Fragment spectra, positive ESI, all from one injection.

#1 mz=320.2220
320.222:100[precursor] 302.211:6 278.211:27 260.201:23[C17H26NO+] 242.190:7[C17H24N+] 152.107:4[C9H14NO+] 145.101:3 136.112:4[C9H14N+] 133.101:3 119.086:3[C9H11+] 110.097:11[C7H12N+] 107.086:5[C8H11+] 105.070:4[C8H9+] 96.081:4[C6H10N+] 95.086:4[C7H11+] 93.070:7[C7H9+] 81.071:4[C6H9+] 79.055:3[C6H7+]
Interpretation: Composition C19H30NO3+; not identified further. (p = 1.00). Observed at 268 s.

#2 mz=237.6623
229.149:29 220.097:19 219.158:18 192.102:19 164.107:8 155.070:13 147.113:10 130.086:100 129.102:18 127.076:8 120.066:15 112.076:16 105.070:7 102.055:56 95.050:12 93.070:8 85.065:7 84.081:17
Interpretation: Unassigned. Observed at 214 s.

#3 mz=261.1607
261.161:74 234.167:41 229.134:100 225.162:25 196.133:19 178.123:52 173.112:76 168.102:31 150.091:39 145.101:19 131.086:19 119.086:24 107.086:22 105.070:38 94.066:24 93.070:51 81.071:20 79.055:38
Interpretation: Low-mass fragments fit 131.086 C10H11+, 119.086 C9H11+, 107.086 C8H11+, 105.070 C8H9+, 94.066 C6H8N+, 93.070 C7H9+, 81.071 C6H9+, 79.055 C6H7+. Observed at 275 s.

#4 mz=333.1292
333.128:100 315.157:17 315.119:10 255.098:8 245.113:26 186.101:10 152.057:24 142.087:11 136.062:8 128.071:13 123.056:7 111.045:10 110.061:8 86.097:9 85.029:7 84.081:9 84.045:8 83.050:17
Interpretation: Losses from the precursor: H2O to 315.119. Low-mass fragments fit 142.087 C7H12NO2+, 136.062 C5H6N5+, 128.071 C6H10NO2+, 123.056 C6H7N2O+, 111.045 C6H7O2+, 110.061 C6H8NO+, 86.097 C5H12N+, 85.029 C4H5O2+, 84.081 C5H10N+, 84.045 C4H6NO+, 83.050 C5H7O+. Observed at 51 s.

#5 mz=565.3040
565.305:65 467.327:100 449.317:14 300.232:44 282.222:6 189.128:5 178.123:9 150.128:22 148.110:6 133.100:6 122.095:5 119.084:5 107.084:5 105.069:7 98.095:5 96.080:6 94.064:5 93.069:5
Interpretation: Low-mass fragments fit 150.128 C10H16N+. Observed at 282 s.

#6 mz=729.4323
729.432:95[precursor] 711.422:10[C40H59N2O9+] 497.337:6 276.196:35[C17H26NO2+] 258.185:34[C17H24NO+] 230.190:10[C16H24N+] 176.143:5[C12H18N+] 162.128:6[C11H16N+] 150.128:48[C10H16N+] 135.081:91[C9H11O+] 124.112:100[C8H14N+] 107.086:8[C8H11+]
Interpretation: Best ion formula, uncertain: C40H61N2O10+. (p = 0.56). Observed at 299 s.

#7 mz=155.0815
155.082:100[precursor] 138.055:3[C7H8NO2+] 137.071:6[C7H9N2O+] 137.060:5 137.024:11 127.075:2 113.019:3 110.084:5 109.102:4 109.076:9[C6H9N2+] 109.065:5 109.029:5[C6H5O2+] 95.086:3 95.050:11[C6H7O+] 95.013:2[C5H3O2+] 83.050:2[C5H7O+] 81.071:5[C6H9+] 81.034:6[C5H5O+]
Interpretation: C7H11N2O2+; most likely C7H10N2O2 as [M+H]+. No structure assigned. (p = 0.86). Observed at 50 s.

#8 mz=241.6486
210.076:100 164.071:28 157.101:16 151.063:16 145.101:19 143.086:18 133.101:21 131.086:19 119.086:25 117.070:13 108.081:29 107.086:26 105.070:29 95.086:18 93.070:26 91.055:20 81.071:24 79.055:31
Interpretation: Unassigned. Observed at 237 s.

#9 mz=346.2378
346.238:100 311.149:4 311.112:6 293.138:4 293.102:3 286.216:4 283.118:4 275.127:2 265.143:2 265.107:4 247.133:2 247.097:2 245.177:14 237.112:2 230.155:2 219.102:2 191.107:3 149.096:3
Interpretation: Best ion formula, uncertain: C21H32NO3+. A better scan would help confirm this. Observed at 295 s.

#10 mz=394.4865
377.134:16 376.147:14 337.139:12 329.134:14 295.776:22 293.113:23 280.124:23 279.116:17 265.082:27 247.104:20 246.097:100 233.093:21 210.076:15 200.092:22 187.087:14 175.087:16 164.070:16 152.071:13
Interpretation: Low-mass fragments fit 152.071 C8H10NO2+. Observed at 124 s.

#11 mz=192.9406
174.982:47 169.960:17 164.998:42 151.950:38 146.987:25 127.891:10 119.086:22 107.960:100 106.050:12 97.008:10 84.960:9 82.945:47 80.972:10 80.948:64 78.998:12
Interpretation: Reads as inorganic or metal-containing ion. (p = 0.65). Observed at 34 s.

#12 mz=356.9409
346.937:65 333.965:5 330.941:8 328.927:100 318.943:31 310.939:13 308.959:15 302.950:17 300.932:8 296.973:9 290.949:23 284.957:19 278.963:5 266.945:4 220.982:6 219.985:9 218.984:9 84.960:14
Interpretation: Reads as inorganic or metal-containing ion. (p = 0.80). Observed at 32 s.

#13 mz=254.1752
254.175:100[precursor] 237.109:2 236.164:19 236.129:3 236.092:3 218.154:17[C14H20NO+] 208.169:2 208.097:3 194.081:2 164.107:2[C10H14NO+] 154.086:4[C8H12NO2+] 152.107:2[C9H14NO+] 114.092:3[C6H12NO+] 107.086:2[C8H11+] 105.070:2[C8H9+] 96.081:3[C6H10N+] 85.065:3[C5H9O+] 81.071:2[C6H9+]
Interpretation: C14H24NO3+; most likely C14H23NO3 as [M+H]+. No structure assigned. (p = 0.83). Observed at 219 s.

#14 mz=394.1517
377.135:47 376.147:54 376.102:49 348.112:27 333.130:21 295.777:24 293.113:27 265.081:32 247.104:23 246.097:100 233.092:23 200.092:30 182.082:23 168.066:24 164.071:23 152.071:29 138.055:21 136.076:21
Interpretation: Losses from the precursor: C2H6O to 348.112. Low-mass fragments fit 168.066 C8H10NO3+, 152.071 C8H10NO2+, 136.076 C8H10NO+. Observed at 120 s.

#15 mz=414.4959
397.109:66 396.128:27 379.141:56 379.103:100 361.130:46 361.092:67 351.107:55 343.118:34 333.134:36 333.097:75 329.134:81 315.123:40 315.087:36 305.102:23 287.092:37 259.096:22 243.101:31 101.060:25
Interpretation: Low-mass fragments fit 101.060 C5H9O2+. Observed at 151 s.

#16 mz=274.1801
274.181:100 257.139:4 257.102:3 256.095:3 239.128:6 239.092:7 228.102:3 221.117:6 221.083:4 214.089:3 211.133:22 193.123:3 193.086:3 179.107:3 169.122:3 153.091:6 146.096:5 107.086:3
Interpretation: Best ion formula, uncertain: C17H24NO2+. This spectrum alone may not be enough to confirm it. Observed at 282 s.

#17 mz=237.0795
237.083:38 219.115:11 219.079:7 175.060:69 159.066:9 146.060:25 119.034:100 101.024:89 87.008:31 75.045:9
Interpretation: Ranked ion formulas (unconfirmed): C9H17O5S+ 0.60. Top candidate: [M+H]+ of C9H16O5S. If C9H17O5S+: peaks explained: 175.060 C7H11O5+, 159.066 C7H11O4+, 119.034 C4H7O4+, 101.024 C4H5O3+, 87.008 C3H3O3+, 75.045 C3H7O2+. Observed at 55 s.

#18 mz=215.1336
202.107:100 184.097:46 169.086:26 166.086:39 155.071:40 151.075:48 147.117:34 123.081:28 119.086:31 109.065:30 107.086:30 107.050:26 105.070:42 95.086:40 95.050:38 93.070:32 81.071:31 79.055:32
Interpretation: Low-mass fragments fit 81.071 C6H9+, 79.055 C6H7+. Observed at 156 s.

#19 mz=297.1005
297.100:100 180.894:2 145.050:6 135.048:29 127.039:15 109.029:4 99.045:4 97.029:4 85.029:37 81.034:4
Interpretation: Losses from the precursor: C6H10O5 to 135.048. Ranked ion formulas (unconfirmed): C11H21O7S+ 0.83. Top candidate: [M+H]+ of C11H20O7S. If C11H21O7S+: fragments: 145.050 C6H9O4+, 135.048 C5H11O2S+, 127.039 C6H7O3+, 109.029 C6H5O2+, 99.045 C5H7O2+, 97.029 C5H5O2+, 85.029 C4H5O2+, 81.034 C5H5O+. Observed at 35 s.

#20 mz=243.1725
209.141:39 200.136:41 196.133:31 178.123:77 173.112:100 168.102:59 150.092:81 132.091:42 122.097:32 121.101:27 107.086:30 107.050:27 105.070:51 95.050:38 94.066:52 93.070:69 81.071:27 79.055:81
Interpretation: Low-mass fragments fit 122.097 C8H12N+, 121.101 C9H13+, 107.086 C8H11+, 107.050 C7H7O+, 105.070 C8H9+, 95.050 C6H7O+, 94.066 C6H8N+, 93.070 C7H9+, 81.071 C6H9+, 79.055 C6H7+. Observed at 233 s.

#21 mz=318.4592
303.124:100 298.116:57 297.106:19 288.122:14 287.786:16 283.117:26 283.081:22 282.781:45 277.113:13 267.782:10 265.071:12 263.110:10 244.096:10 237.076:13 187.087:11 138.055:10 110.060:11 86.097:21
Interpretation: Low-mass fragments fit 110.060 C6H8NO+, 86.097 C5H12N+. Observed at 75 s.

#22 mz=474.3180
457.291:100[C23H41N2O7+] 456.307:21[C23H42N3O6+] 439.115:18 421.154:11 421.103:19 403.144:11 393.157:8 393.114:22 375.150:10 375.104:15 357.096:9 347.113:10 329.102:9 130.086:62[C6H12NO2+] 129.102:15[C6H13N2O+] 102.056:20[C4H8NO2+] 86.097:12[C5H12N+] 84.081:11[C5H10N+]
Interpretation: Best ion formula, uncertain: C23H44N3O7+. (p = 0.72). Observed at 212 s.

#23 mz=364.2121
364.213:100[precursor] 347.150:13 346.204:5[C20H28NO4+] 346.166:15 346.130:9 329.138:11 328.157:5 320.186:10[C18H26NO4+] 318.173:5 318.136:6 301.147:5 145.101:5 131.086:5[C10H11+] 124.076:6[C7H10NO+] 119.086:5[C9H11+] 118.050:12[C4H8NO3+] 107.086:6[C8H11+] 105.070:10[C8H9+]
Interpretation: Composition C20H30NO5+; not identified further. A better scan would help confirm this. (p = 0.96). Observed at 300 s.

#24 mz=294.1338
294.135:100[precursor] 277.120:6 276.163:5 276.124:8[C15H18NO4+] 276.084:6 258.113:3[C15H16NO3+] 249.123:3 248.129:3[C14H18NO3+] 248.090:5 234.149:3 234.112:8 232.098:3[C13H14NO3+] 230.081:3[C13H12NO3+] 192.102:3[C11H14NO2+] 162.091:17[C10H12NO+] 156.102:3[C8H14NO2+] 120.081:8[C8H10N+] 84.081:4[C5H10N+]
Interpretation: C15H20NO5+; most likely C15H19NO5 as [M+H]+. No structure assigned. (p = 0.84). Observed at 117 s.

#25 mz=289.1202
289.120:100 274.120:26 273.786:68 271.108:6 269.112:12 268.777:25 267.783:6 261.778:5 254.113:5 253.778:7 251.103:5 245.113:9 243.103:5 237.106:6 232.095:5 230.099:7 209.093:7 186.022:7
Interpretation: Unknown. Observed at 68 s.

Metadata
Source given for the study: environmental samples
Acquired on: Q Exactive
Preparation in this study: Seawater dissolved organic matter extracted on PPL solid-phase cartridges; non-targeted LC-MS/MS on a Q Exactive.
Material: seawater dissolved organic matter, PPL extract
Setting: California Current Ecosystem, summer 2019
Extract: PPL solid-phase extraction
Project: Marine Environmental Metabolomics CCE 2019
